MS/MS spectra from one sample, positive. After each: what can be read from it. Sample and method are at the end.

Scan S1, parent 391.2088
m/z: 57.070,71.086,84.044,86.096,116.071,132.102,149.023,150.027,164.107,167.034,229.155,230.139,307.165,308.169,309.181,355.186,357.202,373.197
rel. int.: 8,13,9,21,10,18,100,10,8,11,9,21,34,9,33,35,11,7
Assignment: C17H31N2O8+; most likely C17H30N2O8 as [M+H]+. No structure assigned. Class: Carboxylic acids and derivatives. This scan alone may not settle the call. Confidence 0.86. Retention time: 1.3 min.

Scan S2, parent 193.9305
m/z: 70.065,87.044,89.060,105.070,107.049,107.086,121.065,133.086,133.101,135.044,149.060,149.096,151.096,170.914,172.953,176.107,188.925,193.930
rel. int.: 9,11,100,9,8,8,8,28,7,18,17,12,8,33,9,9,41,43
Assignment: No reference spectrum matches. No formula scored well. Retention time: 1.3 min.

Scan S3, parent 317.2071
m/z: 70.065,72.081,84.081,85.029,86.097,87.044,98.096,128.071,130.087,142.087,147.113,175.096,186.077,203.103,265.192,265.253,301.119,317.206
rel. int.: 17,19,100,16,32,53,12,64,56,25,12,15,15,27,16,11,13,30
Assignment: C15H29N2O5+; most likely C15H28N2O5 as [M+H]+. No structure assigned. Confidence 0.84. Retention time: 1.3 min.

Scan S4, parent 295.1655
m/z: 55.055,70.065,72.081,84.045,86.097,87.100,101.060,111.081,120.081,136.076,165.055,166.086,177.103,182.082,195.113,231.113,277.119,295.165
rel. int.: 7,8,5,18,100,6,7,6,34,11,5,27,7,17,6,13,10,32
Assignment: [M+H]+ of C15H22N2O4; a weak lead is H-Leu-Tyr-OH, CC(C)CC(N)C(=O)NC(Cc1ccc(O)cc1)C(=O)O or something close to it. Class: Carboxylic acids and derivatives. Confidence 0.53. Retention time: 1.3 min.
Possible structures for C15H22N2O4 [M+H]+ (probability): H-Leu-Tyr-OH, CC(C)CC(N)C(=O)NC(Cc1ccc(O)cc1)C(=O)O (0.53); Ile-Tyr, CCC(C)C(N)C(=O)NC(Cc1ccc(O)cc1)C(=O)O (0.11); not listed (0.36)

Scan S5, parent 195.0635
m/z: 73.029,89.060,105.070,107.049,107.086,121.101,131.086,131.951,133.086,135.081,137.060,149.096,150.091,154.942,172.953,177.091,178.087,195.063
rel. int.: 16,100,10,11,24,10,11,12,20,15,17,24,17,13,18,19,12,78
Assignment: Tentative composition C8H12NaO4+. Another ion of the same compound would help confirm this. Confidence 0.87. Retention time: 1.3 min.

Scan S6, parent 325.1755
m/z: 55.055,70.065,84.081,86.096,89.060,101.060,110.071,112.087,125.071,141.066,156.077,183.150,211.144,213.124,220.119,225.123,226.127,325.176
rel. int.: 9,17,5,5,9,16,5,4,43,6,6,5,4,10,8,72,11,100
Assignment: Tentative composition C16H25N2O5+. This scan alone may not settle the call. Confidence 0.74. Retention time: 1.3 min.

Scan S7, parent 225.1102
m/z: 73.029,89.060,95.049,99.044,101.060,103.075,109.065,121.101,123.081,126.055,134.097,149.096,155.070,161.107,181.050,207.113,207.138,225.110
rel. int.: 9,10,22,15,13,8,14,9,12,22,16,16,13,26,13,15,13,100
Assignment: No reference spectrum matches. No formula scored well. Small ions: 161.107 C10H13N2+, 134.097 C9H12N+, 99.044 C5H7O2+. Retention time: 1.3 min.

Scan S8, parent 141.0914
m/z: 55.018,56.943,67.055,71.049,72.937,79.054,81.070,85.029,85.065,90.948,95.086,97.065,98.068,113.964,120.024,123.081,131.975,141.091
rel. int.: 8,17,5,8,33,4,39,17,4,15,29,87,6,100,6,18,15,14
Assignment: The ion is C8H13O2+. Confidence 1.00. Retention time: 1.4 min.
Possible structures for C8H12O2 [M+H]+ (probability): ethenyl hex-2-enoate, C=COC(=O)C=CCCC (0.23); 6-ethenoxyhex-1-en-3-one, C=COCCCC(=O)C=C (0.07); CCCC=CC(=O)CC=O (in silico) (0.05); 5-oxooct-6-enal, CC=CC(=O)CCCC=O (0.04); ethenyl 4-methylpent-2-enoate, C=COC(=O)C=CC(C)C (0.04); not listed (0.57)

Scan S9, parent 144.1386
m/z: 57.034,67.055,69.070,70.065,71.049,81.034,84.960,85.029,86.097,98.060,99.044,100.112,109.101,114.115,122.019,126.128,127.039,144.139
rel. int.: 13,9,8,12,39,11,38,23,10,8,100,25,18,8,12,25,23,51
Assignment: C8H18NO+; most likely C8H17NO as [M+H]+. No structure assigned. Some main peaks are unassigned, so the spectrum may be mixed. Retention time: 1.4 min.

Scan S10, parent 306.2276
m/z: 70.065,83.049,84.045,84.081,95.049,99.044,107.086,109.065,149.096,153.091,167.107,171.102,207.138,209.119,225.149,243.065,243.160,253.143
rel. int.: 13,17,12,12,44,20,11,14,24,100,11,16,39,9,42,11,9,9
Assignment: Tentative composition C15H32NO5+. Confidence 0.56. Retention time: 1.4 min.

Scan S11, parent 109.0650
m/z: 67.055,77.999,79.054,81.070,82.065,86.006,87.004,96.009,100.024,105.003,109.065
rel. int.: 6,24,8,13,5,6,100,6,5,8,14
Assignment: The ion is C7H9O+. Another ion of the same compound would help confirm this. Some main peaks are unassigned, so the spectrum may be mixed. Retention time: 1.4 min.

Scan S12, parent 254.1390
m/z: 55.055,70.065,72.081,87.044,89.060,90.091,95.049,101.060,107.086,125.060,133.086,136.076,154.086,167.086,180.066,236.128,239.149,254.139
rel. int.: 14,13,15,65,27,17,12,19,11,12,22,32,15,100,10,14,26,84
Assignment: C13H20NO4+; most likely C13H19NO4 as [M+H]+. No structure assigned. Confidence 0.78. Retention time: 1.4 min.
Possible structures for C13H19NO4 [M+H]+ (probability): 9-Angeloylretronecine N-oxide, CC=C(C)C(=O)OCC1=CC[N+]2([O-])CCC(O)C12 (0.10); not listed (0.90)

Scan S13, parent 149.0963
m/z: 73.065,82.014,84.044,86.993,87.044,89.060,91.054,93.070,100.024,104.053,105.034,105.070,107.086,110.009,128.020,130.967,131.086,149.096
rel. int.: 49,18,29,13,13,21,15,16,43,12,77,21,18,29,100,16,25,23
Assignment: The ion is C10H13O+. Retention time: 1.4 min.

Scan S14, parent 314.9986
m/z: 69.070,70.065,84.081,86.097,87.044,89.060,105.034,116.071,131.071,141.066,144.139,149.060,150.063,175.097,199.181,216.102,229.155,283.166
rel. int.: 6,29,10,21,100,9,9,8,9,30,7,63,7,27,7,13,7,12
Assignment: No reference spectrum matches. No formula scored well. Small ions: 87.044 C4H7O2+, 86.097 C5H12N+, 70.065 C4H8N+. Commonly read as 86.097 (leucine or isoleucine immonium), 70.065 (proline immonium), though other structures fit. Retention time: 1.4 min.

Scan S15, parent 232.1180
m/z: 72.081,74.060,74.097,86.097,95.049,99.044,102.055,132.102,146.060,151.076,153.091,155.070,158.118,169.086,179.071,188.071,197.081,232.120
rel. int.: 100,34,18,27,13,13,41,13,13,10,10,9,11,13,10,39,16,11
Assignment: C10H18NO5+; most likely C10H17NO5 as [M+H]+. No structure assigned. Class: Carboxylic acids and derivatives. Confidence 0.85. Retention time: 1.4 min.

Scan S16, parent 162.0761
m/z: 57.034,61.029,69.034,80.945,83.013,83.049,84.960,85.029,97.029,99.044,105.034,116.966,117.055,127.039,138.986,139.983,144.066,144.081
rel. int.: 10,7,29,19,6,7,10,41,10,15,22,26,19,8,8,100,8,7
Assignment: Tentative composition C6H12NO4+. Some main peaks are unassigned, so the spectrum may be mixed. Retention time: 1.4 min.

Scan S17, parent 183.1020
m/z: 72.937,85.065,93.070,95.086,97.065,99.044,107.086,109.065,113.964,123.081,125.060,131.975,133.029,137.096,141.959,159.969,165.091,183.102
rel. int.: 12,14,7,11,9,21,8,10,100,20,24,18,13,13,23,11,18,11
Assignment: C10H15O3+; most likely C10H14O3 as [M+H]+. No structure assigned. Some main peaks are unassigned, so the spectrum may be mixed. Retention time: 1.5 min.

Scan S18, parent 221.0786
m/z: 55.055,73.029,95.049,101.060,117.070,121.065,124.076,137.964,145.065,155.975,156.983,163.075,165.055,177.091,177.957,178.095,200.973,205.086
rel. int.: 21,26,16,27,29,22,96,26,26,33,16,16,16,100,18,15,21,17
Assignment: The ion is C10H14NaO4+. Another ion of the same compound would help confirm this. Retention time: 1.5 min.

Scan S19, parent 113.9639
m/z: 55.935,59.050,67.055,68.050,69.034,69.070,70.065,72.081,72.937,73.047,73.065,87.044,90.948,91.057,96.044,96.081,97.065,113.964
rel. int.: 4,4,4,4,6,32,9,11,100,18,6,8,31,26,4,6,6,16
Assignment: Likely iron adduct ion: FeC2H4NO+. Confidence 0.97. Retention time: 1.5 min.

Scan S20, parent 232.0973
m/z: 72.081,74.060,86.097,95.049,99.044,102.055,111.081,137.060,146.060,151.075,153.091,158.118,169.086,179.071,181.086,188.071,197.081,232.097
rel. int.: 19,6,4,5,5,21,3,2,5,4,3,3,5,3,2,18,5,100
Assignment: Tentative composition C13H14NO3+. This scan alone may not settle the call. Confidence 0.75. Retention time: 1.5 min.

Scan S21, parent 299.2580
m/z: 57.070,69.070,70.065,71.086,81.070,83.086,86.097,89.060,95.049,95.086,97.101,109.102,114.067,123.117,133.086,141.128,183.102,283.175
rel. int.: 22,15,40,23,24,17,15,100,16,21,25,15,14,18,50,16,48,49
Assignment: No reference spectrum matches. No formula scored well. Small ions: 133.086 C6H13O3+, 89.060 C4H9O2+, 70.065 C4H8N+. Commonly read as 133.086 (polyethylene glycol unit), 89.060 (polyethylene glycol unit), 70.065 (proline immonium), though other structures fit. Retention time: 1.5 min.

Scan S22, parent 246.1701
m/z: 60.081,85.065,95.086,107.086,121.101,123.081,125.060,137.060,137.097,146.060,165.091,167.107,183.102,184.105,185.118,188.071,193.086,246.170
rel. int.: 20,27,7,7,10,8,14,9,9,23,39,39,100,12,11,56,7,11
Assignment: Tentative composition C12H24NO4+. Confidence 0.64. Retention time: 1.6 min.

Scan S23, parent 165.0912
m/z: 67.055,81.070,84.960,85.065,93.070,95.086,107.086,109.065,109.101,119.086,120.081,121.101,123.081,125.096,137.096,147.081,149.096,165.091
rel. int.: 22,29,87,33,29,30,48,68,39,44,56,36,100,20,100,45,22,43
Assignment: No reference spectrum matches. No formula scored well. Precursor loses H2O to 147.081, CO to 137.096, C2H2O to 123.081, CH2O2 to 119.086. Small ions: 137.096 C9H13O+, 123.081 C8H11O+, 109.065 C7H9O+. Retention time: 1.6 min.

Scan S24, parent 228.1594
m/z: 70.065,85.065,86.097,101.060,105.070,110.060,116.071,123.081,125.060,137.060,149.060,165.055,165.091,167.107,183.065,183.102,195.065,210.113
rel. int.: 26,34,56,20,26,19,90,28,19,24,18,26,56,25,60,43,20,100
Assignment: The ion is C12H22NO3+. Confidence 1.00. Retention time: 1.6 min.

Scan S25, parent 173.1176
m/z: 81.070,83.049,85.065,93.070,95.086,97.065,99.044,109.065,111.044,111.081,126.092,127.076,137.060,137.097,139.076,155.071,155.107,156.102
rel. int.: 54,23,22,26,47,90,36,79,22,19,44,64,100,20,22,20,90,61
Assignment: C9H17O3+; most likely C9H16O3 as [M+H]+. No structure assigned. Confidence 0.96. Retention time: 1.6 min.

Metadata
Organism: Homo sapiens
Instrument: Q Exactive
Study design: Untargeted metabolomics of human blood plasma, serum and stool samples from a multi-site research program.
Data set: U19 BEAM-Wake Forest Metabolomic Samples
